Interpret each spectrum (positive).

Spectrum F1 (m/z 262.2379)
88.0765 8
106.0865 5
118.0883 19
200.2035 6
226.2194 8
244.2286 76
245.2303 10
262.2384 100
Likely formula C14H31NO3 ([M+H]+, ion C14H32NO3+). Estimated probability 0.86. Retention time: 209 s.
Annotated peaks: 88.0765 = C4H10NO+; 106.0865 = C4H12NO2+; 244.2286 = C14H30NO2+; 262.2384 = C14H32NO3+ (precursor)

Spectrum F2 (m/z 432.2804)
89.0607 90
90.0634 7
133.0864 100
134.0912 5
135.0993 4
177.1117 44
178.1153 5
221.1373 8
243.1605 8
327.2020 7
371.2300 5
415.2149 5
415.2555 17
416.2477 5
[M+NH4]+ of C18H38O10, probably Nonaethylene glycol, OCCOCCOCCOCCOCCOCCOCCOCCOCCO. Likely class: Organooxygen compounds. Estimated probability 0.86. Retention time: 209 s.
Annotated peaks: 89.0607 = C4H9O2+; 133.0864 = C6H13O3+; 177.1117 = C8H17O4+; 221.1373 = C10H21O5+; 327.2020 = C14H31O8+; 371.2300 = C16H35O9+; 415.2555 = C18H39O10+; 416.2477 = C17H38NO10+
Structure candidates for C18H38O10 [M+NH4]+, most likely first: Nonaethylene glycol, OCCOCCOCCOCCOCCOCCOCCOCCOCCO 0.86; not listed 0.14

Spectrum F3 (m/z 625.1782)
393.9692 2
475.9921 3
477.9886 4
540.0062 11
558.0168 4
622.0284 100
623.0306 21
The ion is C28H33O16+. Some main peaks are unassigned, so the spectrum may be mixed. Retention time: 213 s.

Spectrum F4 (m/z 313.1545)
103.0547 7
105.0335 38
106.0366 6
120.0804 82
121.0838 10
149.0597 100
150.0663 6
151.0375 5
Tentatively Phe-Phe, NC(Cc1ccccc1)C(=O)NC(Cc1ccccc1)C(=O)O or a related isomer (C18H20N2O3, [M+H]+). Likely class: Carboxylic acids and derivatives. Estimated probability 0.64. Retention time: 223 s.
Annotated peaks: 103.0547 = C8H7+; 105.0335 = C7H5O+; 120.0804 = C8H10N+; 149.0597 = C9H9O2+
Structure candidates for C18H20N2O3 [M+H]+, most likely first: Phe-Phe, NC(Cc1ccccc1)C(=O)NC(Cc1ccccc1)C(=O)O 0.64; NC(Cc1ccccc1)C(=O)NCCOC(=O)c1ccccc1 (in silico) 0.04; not listed 0.32

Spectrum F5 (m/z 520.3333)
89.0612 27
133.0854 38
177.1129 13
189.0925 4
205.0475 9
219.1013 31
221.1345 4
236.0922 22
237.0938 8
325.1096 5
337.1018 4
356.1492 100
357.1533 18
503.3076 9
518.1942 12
Best ion formula, uncertain: C22H50NO12+. Some main peaks are unassigned, so the spectrum may be mixed. Retention time: 224 s.

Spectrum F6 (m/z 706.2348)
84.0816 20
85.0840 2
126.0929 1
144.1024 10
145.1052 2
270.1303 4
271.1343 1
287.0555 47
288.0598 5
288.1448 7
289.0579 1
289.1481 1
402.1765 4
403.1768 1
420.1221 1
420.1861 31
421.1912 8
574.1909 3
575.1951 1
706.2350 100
Likely formula C33H39NO16 ([M+H]+, ion C33H40NO16+). Likely class: Flavonoids. Estimated probability 0.85. Retention time: 227 s.
Annotated peaks: 84.0816 = C5H10N+; 144.1024 = C7H14NO2+; 287.0555 = C15H11O6+; 288.1448 = C13H22NO6+; 402.1765 = C18H28NO9+; 420.1861 = C18H30NO10+; 574.1909 = C28H32NO12+; 706.2350 = C33H40NO16+ (precursor)

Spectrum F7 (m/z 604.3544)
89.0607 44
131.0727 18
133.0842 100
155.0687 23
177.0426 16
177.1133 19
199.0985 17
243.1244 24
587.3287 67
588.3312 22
Likely formula C26H50O14 ([M+NH4]+, ion C26H54NO14+). Estimated probability 0.92. Retention time: 228 s.
Annotated peaks: 89.0607 = C4H9O2+; 177.0426 = C9H7NO3+•; 177.1133 = C8H17O4+; 199.0985 = C13H13NO+•; 243.1244 = C12H19O5+; 587.3287 = C26H51O14+

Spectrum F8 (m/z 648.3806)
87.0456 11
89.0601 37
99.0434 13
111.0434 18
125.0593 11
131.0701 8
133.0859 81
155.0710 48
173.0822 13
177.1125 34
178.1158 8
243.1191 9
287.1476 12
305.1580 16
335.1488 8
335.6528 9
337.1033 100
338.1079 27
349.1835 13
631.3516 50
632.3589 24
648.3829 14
Likely formula C28H54O15 ([M+NH4]+, ion C28H58NO15+). Estimated probability 0.73. Retention time: 233 s.
Annotated peaks: 89.0601 = C4H9O2+; 99.0434 = C5H7O2+; 111.0434 = C6H7O2+; 125.0593 = C7H9O2+; 131.0701 = C6H11O3+; 133.0859 = C6H13O3+; 155.0710 = C8H11O3+; 173.0822 = C8H13O4+; 177.1125 = C8H17O4+; 287.1476 = C14H23O6+; 305.1580 = C14H25O7+; 335.1488 = C18H23O6+; 349.1835 = C26H23N+•; 631.3516 = C28H55O15+; 648.3829 = C28H58NO15+ (precursor)
Structure candidates for C28H54O15 [M+NH4]+, most likely first: O=C(O)CCCCC(=O)OCCOCCOCCOCCOCCOCCOCCOCCOCCOCCOCCO 0.04; OCCOCCOCCOCCOCCOCCOC1COC2C(OCCOCCOCCOCCOCCO)COC12 (in silico) 0.03; O=C(CCCCC(=O)OCCOCCOCCOCCOCCOCCO)OCCOCCOCCOCCOCCO (in silico) 0.03; not listed 0.90

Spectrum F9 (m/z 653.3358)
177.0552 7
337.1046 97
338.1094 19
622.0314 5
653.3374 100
Best ion formula, uncertain: C28H54NaO15+. This ion alone may not settle the call. Estimated probability 0.72. Retention time: 235 s.
Annotated peaks: 177.0552 = C10H9O3+; 653.3374 = C28H54NaO15+ (precursor)

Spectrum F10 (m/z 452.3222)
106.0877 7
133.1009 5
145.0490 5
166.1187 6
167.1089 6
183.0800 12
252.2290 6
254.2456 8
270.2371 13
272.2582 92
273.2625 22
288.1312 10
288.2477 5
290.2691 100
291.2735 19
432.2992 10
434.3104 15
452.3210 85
Mass differences fit H2O to 434.3104, C6H10O5 to 290.2691, C6H12O6 to 272.2582. By mass alone: 133.1009 C10H13+. No confident formula. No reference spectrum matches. Retention time: 237 s.

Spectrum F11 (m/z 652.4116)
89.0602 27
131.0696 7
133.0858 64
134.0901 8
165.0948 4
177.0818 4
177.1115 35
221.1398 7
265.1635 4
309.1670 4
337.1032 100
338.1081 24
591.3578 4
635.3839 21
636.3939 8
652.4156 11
The ion is C28H62NO15+. Likely class: Organooxygen compounds. Estimated probability 0.98. Retention time: 239 s.
Annotated peaks: 89.0602 = C4H9O2+; 131.0696 = C6H11O3+; 133.0858 = C6H13O3+; 177.1115 = C8H17O4+; 221.1398 = C10H21O5+; 265.1635 = C12H25O6+; 591.3578 = C26H55O14+; 635.3839 = C28H59O15+; 652.4156 = C28H62NO15+ (precursor)

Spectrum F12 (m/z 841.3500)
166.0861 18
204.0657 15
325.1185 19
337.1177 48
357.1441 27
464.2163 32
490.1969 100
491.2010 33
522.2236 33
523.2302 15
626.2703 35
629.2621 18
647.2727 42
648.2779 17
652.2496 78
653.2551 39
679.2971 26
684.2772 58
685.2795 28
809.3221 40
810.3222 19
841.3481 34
Tentatively COC(=O)C1C(=O)c2c([nH]c(Cc3[nH]c(C=O)c(C)c3CCOC3OC(CO)C(O)C(O)C3O)c2C)C1c1[nH]c(CC2NC(=O)C(C(O)CO)=C2C)c(C)c1CCC(=O)O or a related isomer (C41H52N4O15, [M+H]+). Likely class: Tetrapyrroles and derivatives. Estimated probability 0.69. Retention time: 244 s.
Annotated peaks: 166.0861 = C9H12NO2+; 204.0657 = C11H10NO3+; 325.1185 = C18H17N2O4+; 337.1177 = C19H17N2O4+; 357.1441 = C19H21N2O5+; 490.1969 = C27H28N3O6+; 522.2236 = C28H32N3O7+; 626.2703 = C32H40N3O10+; 652.2496 = C33H38N3O11+; 809.3221 = C40H49N4O14+; 841.3481 = C41H53N4O15+ (precursor)
Structure candidates for C41H52N4O15 [M+H]+, most likely first: COC(=O)C1C(=O)c2c([nH]c(Cc3[nH]c(C=O)c(C)c3CCOC3OC(CO)C(O)C(O)C3O)c2C)C1c1[nH]c(CC2NC(=O)C(C(O)CO)=C2C)c(C)c1CCC(=O)O 0.69; not listed 0.31

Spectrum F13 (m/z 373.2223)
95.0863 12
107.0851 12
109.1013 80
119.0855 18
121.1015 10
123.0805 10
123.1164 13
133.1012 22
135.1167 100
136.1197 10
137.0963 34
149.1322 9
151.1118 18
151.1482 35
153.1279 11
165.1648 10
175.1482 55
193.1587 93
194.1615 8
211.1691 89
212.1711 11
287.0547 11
Likely formula C19H32O7 ([M+H]+, ion C19H33O7+). Likely class: Fatty Acyls. Estimated probability 0.97. Retention time: 245 s.
Annotated peaks: 95.0863 = C7H11+; 107.0851 = C8H11+; 109.1013 = C8H13+; 119.0855 = C9H11+; 121.1015 = C9H13+; 123.0805 = C8H11O+; 123.1164 = C9H15+; 133.1012 = C10H13+; 135.1167 = C10H15+; 137.0963 = C9H13O+; 149.1322 = C11H17+; 151.1118 = C10H15O+; 151.1482 = C11H19+; 153.1279 = C10H17O+; 165.1648 = C12H21+; 175.1482 = C13H19+; 193.1587 = C13H21O+; 211.1691 = C13H23O2+
Structure candidates for C19H32O7 [M+H]+, most likely first: CC1=CC(=O)CC(C)(C)C1CCC(C)OC1OC(CO)C(O)C(O)C1O 0.12; not listed 0.88

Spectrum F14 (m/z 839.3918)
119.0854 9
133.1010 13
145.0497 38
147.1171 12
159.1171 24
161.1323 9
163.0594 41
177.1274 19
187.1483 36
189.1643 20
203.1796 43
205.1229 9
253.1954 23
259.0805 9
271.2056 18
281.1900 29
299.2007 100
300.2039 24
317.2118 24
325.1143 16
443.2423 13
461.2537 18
Likely formula C38H62O20 ([M+H]+, ion C38H63O20+). Likely class: Prenol lipids. Estimated probability 0.84. Retention time: 250 s.
Annotated peaks: 119.0854 = C9H11+; 133.1010 = C10H13+; 145.0497 = C6H9O4+; 147.1171 = C11H15+; 159.1171 = C12H15+; 161.1323 = C12H17+; 163.0594 = C6H11O5+; 177.1274 = C12H17O+; 187.1483 = C14H19+; 189.1643 = C14H21+; 203.1796 = C15H23+; 205.1229 = C13H17O2+; 253.1954 = C19H25+; 259.0805 = C11H15O7+; 271.2056 = C19H27O+; 281.1900 = C20H25O+; 299.2007 = C20H27O2+; 317.2118 = C20H29O3+; 325.1143 = C12H21O10+; 443.2423 = C26H35O6+; 461.2537 = C26H37O7+

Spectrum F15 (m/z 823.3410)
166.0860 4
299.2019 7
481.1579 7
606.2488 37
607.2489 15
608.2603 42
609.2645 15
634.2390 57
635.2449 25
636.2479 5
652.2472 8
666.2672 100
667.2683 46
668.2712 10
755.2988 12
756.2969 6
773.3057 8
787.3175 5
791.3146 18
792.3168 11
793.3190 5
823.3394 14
Best ion formula, uncertain: C41H51N4O14+. This ion alone may not settle the call. Estimated probability 0.67. Retention time: 251 s.
Annotated peaks: 166.0860 = C9H12NO2+; 299.2019 = C20H27O2+; 608.2603 = C32H38N3O9+; 634.2390 = C33H36N3O10+; 756.2969 = C37H46N3O14+; 773.3057 = C40H45N4O12+; 787.3175 = C41H47N4O12+; 791.3146 = C40H47N4O13+; 823.3394 = C41H51N4O14+ (precursor)

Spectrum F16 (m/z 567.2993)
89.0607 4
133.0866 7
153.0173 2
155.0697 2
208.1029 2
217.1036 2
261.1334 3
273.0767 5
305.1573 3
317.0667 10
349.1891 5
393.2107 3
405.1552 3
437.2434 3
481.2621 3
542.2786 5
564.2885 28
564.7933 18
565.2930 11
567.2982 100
By mass alone: 133.0866 C6H13O3+, 89.0607 C4H9O2+. Often a marker: 133.0866 (polyethylene glycol unit); isomers are possible. No confident formula. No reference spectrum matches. Retention time: 254 s.

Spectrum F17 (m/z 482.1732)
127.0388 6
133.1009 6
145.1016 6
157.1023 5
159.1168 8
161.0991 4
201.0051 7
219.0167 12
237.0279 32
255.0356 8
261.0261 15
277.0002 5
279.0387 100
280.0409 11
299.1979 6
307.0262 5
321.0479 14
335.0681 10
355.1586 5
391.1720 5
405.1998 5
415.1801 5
By mass alone: 159.1168 C12H15+, 145.1016 C11H13+, 133.1009 C10H13+. No confident formula. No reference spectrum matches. Retention time: 255 s.

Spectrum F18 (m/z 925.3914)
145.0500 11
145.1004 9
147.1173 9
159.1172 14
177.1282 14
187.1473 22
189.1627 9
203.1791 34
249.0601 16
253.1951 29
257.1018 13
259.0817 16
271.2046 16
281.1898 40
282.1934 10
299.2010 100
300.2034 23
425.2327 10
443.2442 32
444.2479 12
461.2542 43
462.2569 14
By mass alone: 159.1172 C12H15+, 147.1173 C11H15+. No confident formula. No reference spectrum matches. Retention time: 257 s.

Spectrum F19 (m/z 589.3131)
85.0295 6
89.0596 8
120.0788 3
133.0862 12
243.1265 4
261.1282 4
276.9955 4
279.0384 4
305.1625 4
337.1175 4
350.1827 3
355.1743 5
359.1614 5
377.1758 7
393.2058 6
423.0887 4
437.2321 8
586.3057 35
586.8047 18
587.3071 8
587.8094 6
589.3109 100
By mass alone: 89.0596 C4H9O2+, 85.0295 C4H5O2+. Often a marker: 89.0596 (polyethylene glycol unit); isomers are possible. No confident formula. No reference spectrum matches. Retention time: 258 s.

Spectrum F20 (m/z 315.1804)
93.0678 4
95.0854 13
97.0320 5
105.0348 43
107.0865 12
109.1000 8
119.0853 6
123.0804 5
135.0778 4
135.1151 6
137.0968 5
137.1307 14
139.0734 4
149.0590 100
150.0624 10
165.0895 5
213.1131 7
By mass alone: 137.0968 C9H13O+, 119.0853 C9H11+, 107.0865 C8H11+, 95.0854 C7H11+. No confident formula. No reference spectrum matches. Retention time: 258 s.

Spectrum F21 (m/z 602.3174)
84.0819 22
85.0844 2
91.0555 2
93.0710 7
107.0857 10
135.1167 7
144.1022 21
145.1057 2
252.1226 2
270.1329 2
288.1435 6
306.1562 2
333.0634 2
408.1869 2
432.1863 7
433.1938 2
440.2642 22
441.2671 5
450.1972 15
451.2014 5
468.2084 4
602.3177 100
Mass differences fit C6H10O5 to 440.2642. By mass alone: 135.1167 C10H15+, 107.0857 C8H11+, 93.0710 C7H9+, 91.0555 C7H7+, 84.0819 C5H10N+. Often a marker: 84.0819 (lysine or pipecolate immonium); isomers are possible. Ranked ion formulas (unconfirmed): C29H48NO12+ (score 0.42, explains 90%). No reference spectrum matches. Retention time: 262 s.

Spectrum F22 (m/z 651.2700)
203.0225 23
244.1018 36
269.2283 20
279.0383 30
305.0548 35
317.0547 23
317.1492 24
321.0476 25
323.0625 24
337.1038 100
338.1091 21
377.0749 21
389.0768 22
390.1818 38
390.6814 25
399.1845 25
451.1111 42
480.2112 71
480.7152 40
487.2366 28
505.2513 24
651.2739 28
No confident formula. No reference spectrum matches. Retention time: 265 s.

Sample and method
Source given for the study: food metagenome
MS platform: maXis
Study design: Untargeted metabolomics survey of many fruits, vegetables and herbs as part of the Global FoodOmics project. Each food item is extracted with ethanol and profiled by LC-MS/MS, with solvent blanks between samples.
Preparation in this study: Standard ethanol extraction; C18 reversed-phase UHPLC; Bruker maXis Impact Q-TOF, positive polarity LC-MS/MS.
Material: small red bell pepper with peel
Extract: ethanol
Method: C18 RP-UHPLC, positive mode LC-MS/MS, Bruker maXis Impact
Dataset: GFOP - Food - Plate2 fruit vegetable
